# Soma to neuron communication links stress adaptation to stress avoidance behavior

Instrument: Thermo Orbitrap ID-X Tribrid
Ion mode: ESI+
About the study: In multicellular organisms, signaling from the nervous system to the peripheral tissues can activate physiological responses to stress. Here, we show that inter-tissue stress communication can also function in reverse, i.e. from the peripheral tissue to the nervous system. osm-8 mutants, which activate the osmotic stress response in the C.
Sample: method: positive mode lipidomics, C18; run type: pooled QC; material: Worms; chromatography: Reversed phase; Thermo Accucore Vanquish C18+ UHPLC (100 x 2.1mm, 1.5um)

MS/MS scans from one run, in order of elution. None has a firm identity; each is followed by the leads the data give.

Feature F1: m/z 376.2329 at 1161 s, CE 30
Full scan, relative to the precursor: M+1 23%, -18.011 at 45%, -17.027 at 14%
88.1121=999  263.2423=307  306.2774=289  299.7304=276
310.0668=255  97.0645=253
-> Tentative composition C18H34NO7+. This scan alone may not settle the call.

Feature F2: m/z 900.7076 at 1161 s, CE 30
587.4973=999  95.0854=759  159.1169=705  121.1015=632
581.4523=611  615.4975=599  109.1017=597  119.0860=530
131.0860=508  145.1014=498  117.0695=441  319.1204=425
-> Assigned ions: 159.1169 C12H15+, 121.1015 C9H13+, 95.0854 C7H11+. Tentative composition C58H94NO6+. The spectrum may be mixed.

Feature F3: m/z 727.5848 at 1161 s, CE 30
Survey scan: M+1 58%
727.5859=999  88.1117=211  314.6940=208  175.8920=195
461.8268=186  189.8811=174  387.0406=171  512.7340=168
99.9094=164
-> Ion formula C44H80NaO6+; adduct and structure open. Another ion of the same compound would help confirm this. Much of the strong signal is not assigned to this ion.
